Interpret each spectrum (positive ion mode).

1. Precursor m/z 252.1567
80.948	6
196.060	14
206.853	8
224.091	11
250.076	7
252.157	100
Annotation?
The ion is C12H23NNaO3+. This ion alone may not settle the call. Eluted at 5.0 min.

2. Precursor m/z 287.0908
113.849	6
131.171	6
138.139	6
147.044	77	C9H7O2+
167.034	86	C8H7O4+
287.090	100	precursor
Annotation?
[M+H]+ of C16H14O5; probably Sakuranetin, COc1cc(O)c2c(c1)OC(c1ccc(O)cc1)CC2=O or a near isomer. (p = 0.80). Eluted at 5.0 min.
Structure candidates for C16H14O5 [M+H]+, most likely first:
0.38 Sakuranetin, COc1cc(O)c2c(c1)OC(c1ccc(O)cc1)CC2=O
0.11 Helichrysetin, COc1cc(O)cc(O)c1C(=O)C=Cc1ccc(O)cc1
0.07 COc1cc(O)cc2c1OC(c1ccc(O)cc1)CC2=O
0.06 COc1cc(O)cc2c1C(=O)CC(c1ccc(O)cc1)O2
0.06 Poriol, Cc1c(O)cc2c(c1O)C(=O)CC(c1ccc(O)cc1)O2
0.32 none of these

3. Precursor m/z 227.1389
86.060	5	C4H8NO+
97.028	24	C5H5O2+
114.055	6	C5H8NO2+
115.891	4
129.066	7	C5H9N2O2+ loss of C6H10O
139.111	6	C9H15O+ loss of C2H4N2O2
157.061	100	C6H9N2O3+ (piece *C1(CC)C(=O)NC(=O)NC1=O)
211.948	5
Identity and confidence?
Likely pentobarbital, CCCC(C)C1(CC)C(=O)NC(=O)NC1=O (C11H18N2O3, [M+H]+). Class: Diazines. (p = 0.81). Eluted at 5.4 min.
Structure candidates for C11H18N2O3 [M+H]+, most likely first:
0.81 pentobarbital, CCCC(C)C1(CC)C(=O)NC(=O)NC1=O
0.04 5-ethyl-5-pentan-3-yl-1,3-diazinane-2,4,6-trione, CCC(CC)C1(CC)C(=O)NC(=O)NC1=O
0.03 Amobarbital, CCC1(CCC(C)C)C(=O)N=C(O)NC1=O
0.12 none of these

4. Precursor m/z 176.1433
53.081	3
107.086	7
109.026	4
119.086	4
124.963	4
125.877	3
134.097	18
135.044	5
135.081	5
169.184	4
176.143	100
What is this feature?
The ion is C12H18N+. Eluted at 5.6 min.

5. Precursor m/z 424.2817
58.065	5	C3H8N+
68.096	4
84.081	7	C5H10N+
84.933	4
133.019	5
133.029	5	C8H5O2+
204.851	5
252.268	100	C17H34N+
253.273	8
270.279	47	C17H36NO+
280.714	5
406.270	19	C20H41NO5P+ loss of H2O
424.282	8	precursor
What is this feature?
Ion C20H43NO6P+, likely [M+H]+ of C20H42NO6P; structure open. Class: Glycerophospholipids. (p = 0.88). Eluted at 6.1 min.

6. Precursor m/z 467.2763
51.077	4
57.070	12	C4H9+
57.940	4
71.086	8	C5H11+
81.070	9	C6H9+
83.086	8	C6H11+
85.101	10	C6H13+
95.085	12	C7H11+
97.101	7	C7H13+
98.984	9	H4O4P+
106.131	5
145.989	6
155.010	55	C3H8O5P+
165.105	6
248.129	6
313.273	100	C19H37O3+
Annotation?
Tentative composition C22H44O8P+. (p = 0.68). Eluted at 6.4 min.

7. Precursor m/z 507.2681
56.979	5
57.070	7	C4H9+
71.086	6	C5H11+
85.102	6	C6H13+
97.870	5
176.992	48	C3H7NaO5P+
195.003	100	C3H9NaO6P+
226.927	6
313.273	49	C19H37O3+
345.116	6
353.267	9
397.439	6
466.337	9
507.268	42	precursor
Annotation?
Probably LPG 16:0, C22H45O9P, as [M+Na]+. (p = 0.88). Eluted at 6.4 min.

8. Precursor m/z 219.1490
125.915	4
136.963	5
148.112	23	C10H14N+ loss of C3H5NO
154.973	5
160.113	6	C11H14N+ loss of C2H5NO
174.128	5	C12H16N+ loss of CH3NO
176.142	5
219.149	100	precursor
Annotation?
Ion C13H19N2O+, likely [M+H]+ of C13H18N2O; structure open. (p = 0.81). Eluted at 6.7 min.

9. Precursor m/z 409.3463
61.929	7
81.070	14	C6H9+
93.070	9	C7H9+
95.086	15	C7H11+
107.086	9	C8H11+
109.101	14	C8H13+
121.101	12	C9H13+
125.029	7
133.101	11	C10H13+
135.117	8	C10H15+
145.101	9	C11H13+
147.117	14	C11H15+
175.149	9
177.163	16	C13H21+
187.149	8
189.164	16	C14H21+
201.163	12	C15H21+
203.179	10	C15H23+
219.174	10	C15H23O+
396.851	8
409.347	100	precursor
Best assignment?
Tentative composition C29H45O+. (p = 0.76). Eluted at 7.0 min.

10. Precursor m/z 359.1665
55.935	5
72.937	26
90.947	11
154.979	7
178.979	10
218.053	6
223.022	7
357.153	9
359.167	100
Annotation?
Probably not a sample metabolite as such: iron adduct ion, FeC17H34NOCl+. This scan alone may not settle the call. (p = 0.73). Eluted at 7.8 min.

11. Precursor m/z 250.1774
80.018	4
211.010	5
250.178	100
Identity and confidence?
Tentative composition C13H25NNaO2+. This ion alone may not settle the call. Eluted at 8.1 min.

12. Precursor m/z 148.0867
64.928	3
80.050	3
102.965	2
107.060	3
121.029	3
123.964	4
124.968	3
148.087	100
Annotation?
Tentative composition C8H10N3+. Eluted at 9.4 min.

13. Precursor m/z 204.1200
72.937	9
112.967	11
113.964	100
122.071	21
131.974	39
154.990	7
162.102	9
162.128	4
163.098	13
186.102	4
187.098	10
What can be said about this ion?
Small ions: 122.071 C6H8N3+. Eluted at 11.8 min.

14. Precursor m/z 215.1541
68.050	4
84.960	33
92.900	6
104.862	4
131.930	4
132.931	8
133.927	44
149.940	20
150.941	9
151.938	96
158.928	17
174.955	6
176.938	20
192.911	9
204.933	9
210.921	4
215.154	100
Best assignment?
Reads as inorganic or metal-containing ion. (p = 0.80). Eluted at 11.9 min.

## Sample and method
Organism or sample type: Rattus
Mass spectrometer: Q Exactive
Study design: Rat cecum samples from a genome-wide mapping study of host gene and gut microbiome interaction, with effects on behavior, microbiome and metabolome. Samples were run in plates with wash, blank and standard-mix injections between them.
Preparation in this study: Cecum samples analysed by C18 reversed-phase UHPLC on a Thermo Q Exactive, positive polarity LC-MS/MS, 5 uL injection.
Material: cecum
Method: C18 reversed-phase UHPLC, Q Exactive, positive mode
Dataset: SEED - Rat Cecum
